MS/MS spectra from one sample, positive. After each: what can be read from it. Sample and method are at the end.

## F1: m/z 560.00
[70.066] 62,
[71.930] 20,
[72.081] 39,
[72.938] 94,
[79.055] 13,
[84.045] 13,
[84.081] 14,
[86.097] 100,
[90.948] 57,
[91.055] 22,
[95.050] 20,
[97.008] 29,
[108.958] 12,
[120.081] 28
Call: Likely inorganic or metal-containing ion. This scan alone may not settle the call. Estimated probability 0.78. RT = 549 s

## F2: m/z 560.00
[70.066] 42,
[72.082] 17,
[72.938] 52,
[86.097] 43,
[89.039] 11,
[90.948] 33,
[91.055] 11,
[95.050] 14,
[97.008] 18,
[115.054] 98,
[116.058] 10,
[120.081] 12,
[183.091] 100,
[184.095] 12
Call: Likely inorganic or metal-containing ion. This scan alone may not settle the call. Estimated probability 0.78. RT = 561 s

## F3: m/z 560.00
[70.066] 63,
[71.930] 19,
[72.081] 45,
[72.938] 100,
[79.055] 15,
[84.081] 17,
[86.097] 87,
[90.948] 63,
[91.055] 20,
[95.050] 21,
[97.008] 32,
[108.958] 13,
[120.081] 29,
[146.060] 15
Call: Likely inorganic or metal-containing ion. This scan alone may not settle the call. Estimated probability 0.78. RT = 552 s

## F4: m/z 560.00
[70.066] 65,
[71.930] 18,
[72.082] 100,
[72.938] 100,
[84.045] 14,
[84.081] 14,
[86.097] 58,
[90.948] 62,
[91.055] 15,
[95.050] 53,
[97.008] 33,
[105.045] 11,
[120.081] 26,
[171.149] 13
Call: Likely inorganic or metal-containing ion. This scan alone may not settle the call. Estimated probability 0.78. RT = 537 s

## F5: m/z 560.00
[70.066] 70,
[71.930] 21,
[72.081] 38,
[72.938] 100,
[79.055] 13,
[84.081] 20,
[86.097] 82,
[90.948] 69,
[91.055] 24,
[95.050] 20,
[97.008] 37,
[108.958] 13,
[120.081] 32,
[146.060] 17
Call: Likely inorganic or metal-containing ion. This scan alone may not settle the call. Estimated probability 0.78. RT = 554 s

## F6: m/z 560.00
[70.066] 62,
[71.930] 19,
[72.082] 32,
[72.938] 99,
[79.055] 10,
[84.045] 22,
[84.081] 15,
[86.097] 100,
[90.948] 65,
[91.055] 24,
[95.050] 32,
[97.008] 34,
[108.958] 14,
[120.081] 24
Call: Likely inorganic or metal-containing ion. This scan alone may not settle the call. Estimated probability 0.78. RT = 545 s

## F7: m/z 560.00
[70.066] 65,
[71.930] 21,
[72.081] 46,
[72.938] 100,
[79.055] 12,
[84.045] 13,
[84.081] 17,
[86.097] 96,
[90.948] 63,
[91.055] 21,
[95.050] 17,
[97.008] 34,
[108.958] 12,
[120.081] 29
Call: Likely inorganic or metal-containing ion. This scan alone may not settle the call. Estimated probability 0.78. RT = 550 s

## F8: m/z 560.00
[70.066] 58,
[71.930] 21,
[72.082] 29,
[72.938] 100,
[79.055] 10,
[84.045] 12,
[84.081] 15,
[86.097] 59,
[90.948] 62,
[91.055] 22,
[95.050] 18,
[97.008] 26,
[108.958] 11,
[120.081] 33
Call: Likely inorganic or metal-containing ion. This scan alone may not settle the call. Estimated probability 0.78. RT = 555 s

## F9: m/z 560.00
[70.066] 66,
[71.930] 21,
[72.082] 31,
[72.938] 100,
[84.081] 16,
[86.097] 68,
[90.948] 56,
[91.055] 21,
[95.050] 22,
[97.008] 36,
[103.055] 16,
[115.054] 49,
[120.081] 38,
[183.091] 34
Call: Likely inorganic or metal-containing ion. This scan alone may not settle the call. Estimated probability 0.78. RT = 558 s

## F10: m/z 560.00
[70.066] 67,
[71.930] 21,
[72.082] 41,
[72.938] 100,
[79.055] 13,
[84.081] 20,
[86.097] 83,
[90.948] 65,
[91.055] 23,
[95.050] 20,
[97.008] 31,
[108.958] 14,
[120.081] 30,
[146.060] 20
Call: Likely inorganic or metal-containing ion. This scan alone may not settle the call. Estimated probability 0.78. RT = 553 s

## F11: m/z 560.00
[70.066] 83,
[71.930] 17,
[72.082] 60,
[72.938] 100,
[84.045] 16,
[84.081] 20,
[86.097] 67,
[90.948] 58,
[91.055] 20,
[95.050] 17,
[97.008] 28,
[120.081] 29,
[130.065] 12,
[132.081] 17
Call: Likely inorganic or metal-containing ion. This scan alone may not settle the call. Estimated probability 0.78. RT = 533 s

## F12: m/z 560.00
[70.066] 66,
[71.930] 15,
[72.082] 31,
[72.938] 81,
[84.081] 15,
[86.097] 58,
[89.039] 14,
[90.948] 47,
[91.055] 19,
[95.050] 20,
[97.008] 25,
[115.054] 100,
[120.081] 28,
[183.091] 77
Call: Likely inorganic or metal-containing ion. This scan alone may not settle the call. Estimated probability 0.78. RT = 559 s

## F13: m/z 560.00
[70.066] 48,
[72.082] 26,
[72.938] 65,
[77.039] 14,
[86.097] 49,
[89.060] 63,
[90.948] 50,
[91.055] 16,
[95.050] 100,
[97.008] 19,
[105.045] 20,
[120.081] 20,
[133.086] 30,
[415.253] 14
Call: Likely inorganic or metal-containing ion. This scan alone may not settle the call. Estimated probability 0.78. RT = 542 s

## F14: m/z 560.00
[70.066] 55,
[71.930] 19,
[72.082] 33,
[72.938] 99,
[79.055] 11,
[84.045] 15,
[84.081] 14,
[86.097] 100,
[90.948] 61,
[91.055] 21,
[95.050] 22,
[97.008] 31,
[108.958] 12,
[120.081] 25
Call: Likely inorganic or metal-containing ion. This scan alone may not settle the call. Estimated probability 0.78. RT = 548 s

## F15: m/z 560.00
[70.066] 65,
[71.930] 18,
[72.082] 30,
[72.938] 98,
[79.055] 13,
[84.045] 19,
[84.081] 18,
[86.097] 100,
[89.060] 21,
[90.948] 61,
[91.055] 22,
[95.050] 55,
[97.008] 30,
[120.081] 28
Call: Likely inorganic or metal-containing ion. This scan alone may not settle the call. Estimated probability 0.78. RT = 544 s

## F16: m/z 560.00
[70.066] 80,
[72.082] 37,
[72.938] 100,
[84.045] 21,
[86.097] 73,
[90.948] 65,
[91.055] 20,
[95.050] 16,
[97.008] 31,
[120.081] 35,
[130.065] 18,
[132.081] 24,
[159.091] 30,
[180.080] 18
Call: Likely inorganic or metal-containing ion. This scan alone may not settle the call. Estimated probability 0.78. RT = 529 s

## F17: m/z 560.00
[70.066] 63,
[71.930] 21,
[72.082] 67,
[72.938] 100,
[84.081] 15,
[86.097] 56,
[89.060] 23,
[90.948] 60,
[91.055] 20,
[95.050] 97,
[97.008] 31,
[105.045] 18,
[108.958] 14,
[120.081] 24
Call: Likely inorganic or metal-containing ion. This scan alone may not settle the call. Estimated probability 0.78. RT = 538 s

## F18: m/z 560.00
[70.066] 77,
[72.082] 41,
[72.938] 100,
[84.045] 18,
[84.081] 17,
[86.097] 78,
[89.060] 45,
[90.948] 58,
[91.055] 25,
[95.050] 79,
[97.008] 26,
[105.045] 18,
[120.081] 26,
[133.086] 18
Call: Likely inorganic or metal-containing ion. This scan alone may not settle the call. Estimated probability 0.78. RT = 543 s

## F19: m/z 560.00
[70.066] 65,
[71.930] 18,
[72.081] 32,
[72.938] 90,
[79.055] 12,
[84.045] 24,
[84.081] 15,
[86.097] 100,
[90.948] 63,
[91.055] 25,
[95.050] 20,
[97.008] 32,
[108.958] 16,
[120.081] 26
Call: Likely inorganic or metal-containing ion. This scan alone may not settle the call. Estimated probability 0.78. RT = 547 s

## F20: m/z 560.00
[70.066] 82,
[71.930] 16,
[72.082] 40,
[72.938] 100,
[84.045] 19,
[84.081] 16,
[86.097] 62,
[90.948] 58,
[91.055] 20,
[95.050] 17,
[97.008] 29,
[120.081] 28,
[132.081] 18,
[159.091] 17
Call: Likely inorganic or metal-containing ion. This scan alone may not settle the call. Estimated probability 0.78. RT = 532 s

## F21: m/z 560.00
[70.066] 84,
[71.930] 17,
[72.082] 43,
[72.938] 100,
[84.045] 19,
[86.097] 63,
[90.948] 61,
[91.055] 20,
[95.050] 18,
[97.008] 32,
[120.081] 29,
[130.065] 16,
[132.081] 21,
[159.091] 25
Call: Likely inorganic or metal-containing ion. This scan alone may not settle the call. Estimated probability 0.78. RT = 531 s

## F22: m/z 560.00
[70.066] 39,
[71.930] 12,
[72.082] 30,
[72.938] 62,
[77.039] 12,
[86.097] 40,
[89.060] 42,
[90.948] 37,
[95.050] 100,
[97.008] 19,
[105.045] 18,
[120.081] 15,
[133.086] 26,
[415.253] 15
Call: Likely inorganic or metal-containing ion. This scan alone may not settle the call. Estimated probability 0.78. RT = 539 s

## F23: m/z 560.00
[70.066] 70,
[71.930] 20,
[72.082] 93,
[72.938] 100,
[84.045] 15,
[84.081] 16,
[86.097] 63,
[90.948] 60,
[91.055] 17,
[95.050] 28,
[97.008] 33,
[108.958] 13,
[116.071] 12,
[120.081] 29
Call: Likely inorganic or metal-containing ion. This scan alone may not settle the call. Estimated probability 0.78. RT = 536 s

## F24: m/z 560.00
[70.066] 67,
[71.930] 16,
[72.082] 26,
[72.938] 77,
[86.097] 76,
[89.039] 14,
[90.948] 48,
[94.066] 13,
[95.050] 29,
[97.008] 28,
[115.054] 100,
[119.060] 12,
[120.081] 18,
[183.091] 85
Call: Likely inorganic or metal-containing ion. This scan alone may not settle the call. Estimated probability 0.78. RT = 563 s

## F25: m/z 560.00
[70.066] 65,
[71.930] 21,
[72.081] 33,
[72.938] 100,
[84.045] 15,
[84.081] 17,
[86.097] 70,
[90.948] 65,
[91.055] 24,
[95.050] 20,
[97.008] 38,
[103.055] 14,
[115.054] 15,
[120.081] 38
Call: Likely inorganic or metal-containing ion. This scan alone may not settle the call. Estimated probability 0.78. RT = 557 s

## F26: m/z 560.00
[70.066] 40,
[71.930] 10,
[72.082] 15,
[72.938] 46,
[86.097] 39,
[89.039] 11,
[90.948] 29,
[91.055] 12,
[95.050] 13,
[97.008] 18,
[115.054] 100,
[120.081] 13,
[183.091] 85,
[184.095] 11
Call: Likely inorganic or metal-containing ion. This scan alone may not settle the call. Estimated probability 0.78. RT = 560 s

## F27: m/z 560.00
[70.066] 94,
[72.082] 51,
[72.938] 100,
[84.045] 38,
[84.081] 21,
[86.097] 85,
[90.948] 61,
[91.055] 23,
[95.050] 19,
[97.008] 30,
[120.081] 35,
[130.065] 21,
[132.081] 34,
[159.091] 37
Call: Likely inorganic or metal-containing ion. This scan alone may not settle the call. Estimated probability 0.78. RT = 528 s

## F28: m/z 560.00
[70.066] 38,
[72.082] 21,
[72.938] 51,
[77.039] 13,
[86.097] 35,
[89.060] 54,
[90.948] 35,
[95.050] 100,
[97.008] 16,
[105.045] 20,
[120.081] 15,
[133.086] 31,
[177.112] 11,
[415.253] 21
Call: Likely inorganic or metal-containing ion. This scan alone may not settle the call. Estimated probability 0.78. RT = 541 s

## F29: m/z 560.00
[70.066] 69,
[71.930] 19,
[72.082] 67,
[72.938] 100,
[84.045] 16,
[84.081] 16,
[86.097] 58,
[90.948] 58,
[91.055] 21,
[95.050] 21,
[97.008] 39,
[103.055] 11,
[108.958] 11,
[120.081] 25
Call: Likely inorganic or metal-containing ion. This scan alone may not settle the call. Estimated probability 0.78. RT = 534 s

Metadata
Instrument: Q Exactive
Study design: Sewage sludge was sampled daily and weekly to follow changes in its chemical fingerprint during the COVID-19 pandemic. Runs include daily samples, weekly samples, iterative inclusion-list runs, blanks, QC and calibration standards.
Material: sewage sludge
Title: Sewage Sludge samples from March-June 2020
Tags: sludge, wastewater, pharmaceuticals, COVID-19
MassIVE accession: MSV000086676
